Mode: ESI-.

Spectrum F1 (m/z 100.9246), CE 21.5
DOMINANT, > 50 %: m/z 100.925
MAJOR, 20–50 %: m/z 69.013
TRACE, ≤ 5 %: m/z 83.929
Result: Likely inorganic or metal-containing ion. A better scan would help confirm this. Confidence 0.78. The spectrum may be mixed. It comes off at 1.9 min.

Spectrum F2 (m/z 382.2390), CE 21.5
DOMINANT, > 50 %: m/z 164.071 [C9H10NO2-]
MINOR, 5–20 %: m/z 112.984 382.239 [C24H32NO3- precursor]
Result: Ion formula probably C24H32NO3-. Confidence 0.54. It comes off at 1.2 min.

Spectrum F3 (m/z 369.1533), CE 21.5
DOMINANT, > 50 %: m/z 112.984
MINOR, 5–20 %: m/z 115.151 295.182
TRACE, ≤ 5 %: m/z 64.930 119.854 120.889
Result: Ion formula probably C16H26NaO8-. This ion alone may not settle the call. The spectrum may be mixed. It comes off at 1.5 min.

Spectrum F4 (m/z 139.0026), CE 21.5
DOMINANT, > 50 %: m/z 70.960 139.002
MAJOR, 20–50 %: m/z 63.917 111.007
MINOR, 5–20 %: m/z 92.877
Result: Likely inorganic or metal-containing ion. Confidence 0.65. It comes off at 2.7 min.

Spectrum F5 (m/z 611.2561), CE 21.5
DOMINANT, > 50 %: m/z 101.059 115.075 125.023 305.088 [C12H17O9-] 323.098 [C12H19O10-] 365.108 [C14H21O11-] 407.156 [C17H27O11-] 421.172 [C18H29O11- (loss of C8H14O5)]
MAJOR, 20–50 %: m/z 59.013 425.167 [C17H29O12- (loss of C9H14O4)] 467.178 [C19H31O13- (loss of C7H12O3)] 523.240 [C23H39O13- (loss of C3H4O3)]
MINOR, 5–20 %: m/z 101.023 143.034 158.975 161.044 269.067 [C12H13O7-] 287.077 [C12H15O8-] 341.110 347.099 [C14H19O10-] 383.120 [C14H23O12-] 389.146 [C17H25O10-] 403.160 [C18H27O10-] 439.183 [C18H31O12- (loss of C8H12O4)] 449.166 [C19H29O12- (loss of C7H14O4)] 463.182 [C20H31O12- (loss of C6H12O4)] 481.189 505.229 [C23H37O12- (loss of C3H6O4)] 565.247
TRACE, ≤ 5 %: m/z 89.023 113.023 115.919 175.874 263.113 305.053 447.103
Result: Ion C26H43O16-, likely [M+HCOO]- of C25H42O14; structure open. Confidence 0.99. It comes off at 1.0 min.

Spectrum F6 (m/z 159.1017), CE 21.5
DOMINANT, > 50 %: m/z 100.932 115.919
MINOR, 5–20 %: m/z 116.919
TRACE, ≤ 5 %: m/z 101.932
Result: Likely inorganic or metal-containing ion. Confidence 0.80. The spectrum may be mixed. It comes off at 1.7 min.

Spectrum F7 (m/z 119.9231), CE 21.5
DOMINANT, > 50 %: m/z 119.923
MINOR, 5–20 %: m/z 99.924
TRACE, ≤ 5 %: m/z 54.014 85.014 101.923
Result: Likely inorganic or metal-containing ion. Confidence 0.65. It comes off at 1.4 min.

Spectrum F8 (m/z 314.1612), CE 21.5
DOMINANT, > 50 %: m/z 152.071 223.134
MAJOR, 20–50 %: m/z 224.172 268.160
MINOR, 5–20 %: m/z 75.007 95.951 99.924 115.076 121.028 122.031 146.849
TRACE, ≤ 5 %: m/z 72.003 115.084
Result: Ion formula C15H24NO6-; adduct and structure open. It comes off at 1.2 min.

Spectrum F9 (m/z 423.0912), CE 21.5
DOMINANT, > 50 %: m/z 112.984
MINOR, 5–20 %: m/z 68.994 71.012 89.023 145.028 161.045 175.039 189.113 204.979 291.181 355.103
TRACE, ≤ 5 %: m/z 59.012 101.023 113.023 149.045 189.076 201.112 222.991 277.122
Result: Ion formula C17H20NaO11-; adduct and structure open. This ion alone may not settle the call. It comes off at 1.0 min.

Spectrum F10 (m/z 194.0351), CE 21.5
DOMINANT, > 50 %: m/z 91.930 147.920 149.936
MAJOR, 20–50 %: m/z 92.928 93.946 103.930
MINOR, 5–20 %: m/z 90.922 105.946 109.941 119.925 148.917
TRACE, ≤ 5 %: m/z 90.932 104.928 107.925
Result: Likely inorganic or metal-containing ion. Confidence 0.80. The spectrum may be mixed. It comes off at 0.8 min.

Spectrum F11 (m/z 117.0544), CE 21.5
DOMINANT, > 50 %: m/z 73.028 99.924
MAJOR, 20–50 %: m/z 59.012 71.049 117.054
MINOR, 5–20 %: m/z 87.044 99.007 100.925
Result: Ion formula probably C5H9O3-. The spectrum may be mixed. It comes off at 1.0 min.

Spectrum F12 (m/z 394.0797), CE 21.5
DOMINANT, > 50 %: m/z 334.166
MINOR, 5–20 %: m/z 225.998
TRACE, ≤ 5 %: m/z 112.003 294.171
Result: Ion formula C18H12N5O6-; adduct and structure open. A better scan would help confirm this. Some main peaks are unassigned, so the spectrum may be mixed. The spectrum may be mixed. It comes off at 1.5 min.

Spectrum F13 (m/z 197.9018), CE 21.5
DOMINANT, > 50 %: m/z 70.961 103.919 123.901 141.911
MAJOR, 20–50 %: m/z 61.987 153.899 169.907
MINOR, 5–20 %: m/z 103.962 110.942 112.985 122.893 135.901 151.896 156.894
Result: Likely inorganic or metal-containing ion. Confidence 0.80. It comes off at 0.1 min.

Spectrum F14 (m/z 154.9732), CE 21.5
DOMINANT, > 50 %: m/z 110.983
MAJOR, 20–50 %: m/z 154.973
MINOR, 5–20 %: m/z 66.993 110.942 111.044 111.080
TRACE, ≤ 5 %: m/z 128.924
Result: Likely inorganic or metal-containing ion. Confidence 0.80. It comes off at 1.7 min.

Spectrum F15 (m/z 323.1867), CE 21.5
DOMINANT, > 50 %: m/z 305.212 323.186 [C18H27O5- precursor]
MAJOR, 20–50 %: m/z 287.166 [C18H23O3- (loss of 2 H2O)] 305.176 [C18H25O4- (loss of H2O)]
MINOR, 5–20 %: m/z 71.049 113.060 129.055 151.076 [C9H11O2- (loss of C9H16O3)] 171.101 174.955 185.117 209.118 [C12H17O3- (loss of C6H10O2)] 235.171 [C15H23O2- (loss of C3H4O3)] 243.175 [C17H23O- (loss of CH4O4)] 279.164 279.196 [C17H27O3- (loss of CO2)]
TRACE, ≤ 5 %: m/z 82.107 95.049 [C6H7O-] 100.925 125.096 [C8H13O- (loss of C10H14O4)] 146.058 165.092 [C10H13O2- (loss of C8H14O3)] 169.086 [C9H13O3- (loss of C9H14O2)] 237.151 251.164 261.187 [C17H25O2- (loss of CH2O3)] 265.144 [C15H21O4- (loss of C3H6O)]
Result: Ion C18H27O5-, likely [M-H]- of C18H28O5; structure open. Confidence 0.99. It comes off at 1.1 min.

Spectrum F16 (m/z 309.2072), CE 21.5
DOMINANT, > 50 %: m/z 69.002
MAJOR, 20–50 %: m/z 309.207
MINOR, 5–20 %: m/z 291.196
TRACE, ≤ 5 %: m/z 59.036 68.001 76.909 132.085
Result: Ion formula C18H29O4-; adduct and structure open. A better scan would help confirm this. Some main peaks are unassigned, so the spectrum may be mixed. It comes off at 2.6 min.

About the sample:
Organism: Solanum lycopersicum
Mass spectrometer: Thermo Q Exactive Plus Orbitrap
Treatment: hypoxia (48 h waterlogging)
Method: C30 reversed phase, negative mode
Material: roots
Extract: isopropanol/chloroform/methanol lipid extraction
Strain: Moneymaker
Sample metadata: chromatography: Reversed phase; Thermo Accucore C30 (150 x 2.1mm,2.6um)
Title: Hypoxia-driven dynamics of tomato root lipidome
